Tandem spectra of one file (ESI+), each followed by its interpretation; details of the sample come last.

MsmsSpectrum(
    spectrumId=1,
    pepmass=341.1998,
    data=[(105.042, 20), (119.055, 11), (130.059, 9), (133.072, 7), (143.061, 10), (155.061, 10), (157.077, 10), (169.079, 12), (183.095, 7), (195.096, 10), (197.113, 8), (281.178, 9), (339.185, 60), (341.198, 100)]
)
Neutral losses: C2H4O2 to 281.178. Fragments with one fitting formula: 143.061 C9H7N2+. Observed at 4.0 min.

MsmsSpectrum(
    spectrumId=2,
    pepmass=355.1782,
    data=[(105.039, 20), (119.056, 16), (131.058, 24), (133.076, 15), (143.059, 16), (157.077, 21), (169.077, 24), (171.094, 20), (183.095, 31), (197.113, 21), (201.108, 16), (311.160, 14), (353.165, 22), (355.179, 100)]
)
Fragments with one fitting formula: 133.076 C8H9N2+. Observed at 4.1 min.

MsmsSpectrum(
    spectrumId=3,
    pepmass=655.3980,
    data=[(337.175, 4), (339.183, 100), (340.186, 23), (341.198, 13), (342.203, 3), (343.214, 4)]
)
Ion formula probably C40H56NaO6+. Observed at 4.2 min.

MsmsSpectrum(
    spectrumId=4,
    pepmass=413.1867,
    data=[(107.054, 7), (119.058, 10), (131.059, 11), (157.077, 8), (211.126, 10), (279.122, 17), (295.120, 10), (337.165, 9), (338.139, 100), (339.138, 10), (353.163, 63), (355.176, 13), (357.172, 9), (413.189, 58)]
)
Not annotated. Observed at 4.2 min.

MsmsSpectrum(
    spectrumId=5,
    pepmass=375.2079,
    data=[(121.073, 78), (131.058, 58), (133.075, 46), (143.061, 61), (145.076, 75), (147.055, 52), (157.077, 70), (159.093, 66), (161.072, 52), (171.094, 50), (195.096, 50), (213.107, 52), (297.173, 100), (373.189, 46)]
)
Fragments with one fitting formula: 145.076 C9H9N2+, 143.061 C9H7N2+. Observed at 4.2 min.

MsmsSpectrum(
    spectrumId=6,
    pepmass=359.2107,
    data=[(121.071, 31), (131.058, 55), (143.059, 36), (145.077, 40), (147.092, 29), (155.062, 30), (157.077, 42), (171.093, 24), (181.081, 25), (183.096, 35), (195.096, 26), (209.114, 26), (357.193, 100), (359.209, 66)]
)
Fragments with one fitting formula: 147.092 C9H11N2+, 145.077 C9H9N2+. Observed at 4.2 min.

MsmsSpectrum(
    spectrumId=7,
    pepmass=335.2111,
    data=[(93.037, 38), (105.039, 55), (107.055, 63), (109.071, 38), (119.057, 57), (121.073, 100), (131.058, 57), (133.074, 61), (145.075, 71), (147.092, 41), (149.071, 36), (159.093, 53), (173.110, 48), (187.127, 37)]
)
Unknown. Observed at 4.2 min.

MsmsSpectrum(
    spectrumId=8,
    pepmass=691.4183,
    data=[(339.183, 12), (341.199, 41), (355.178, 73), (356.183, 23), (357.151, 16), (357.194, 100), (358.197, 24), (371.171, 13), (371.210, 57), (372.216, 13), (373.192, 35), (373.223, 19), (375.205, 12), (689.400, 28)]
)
Candidate ion formulas, none certain: C37H59N2O10+ (93% of fragment height). Observed at 4.4 min.

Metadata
Organism or sample type: Sarcophyton glaucum
Mass spectrometer: maXis
Preparation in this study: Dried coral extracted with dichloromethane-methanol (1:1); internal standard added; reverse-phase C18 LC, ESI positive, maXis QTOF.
Material: soft coral tissue, dried
Extract: dichloromethane-methanol (1:1)
Method: C18 reverse phase, ESI positive, maXis
Genotype: clade F
Latitude and longitude as deposited: 7.54 N, 134.47 E
Project: Sarcophyton coral samples from Palau
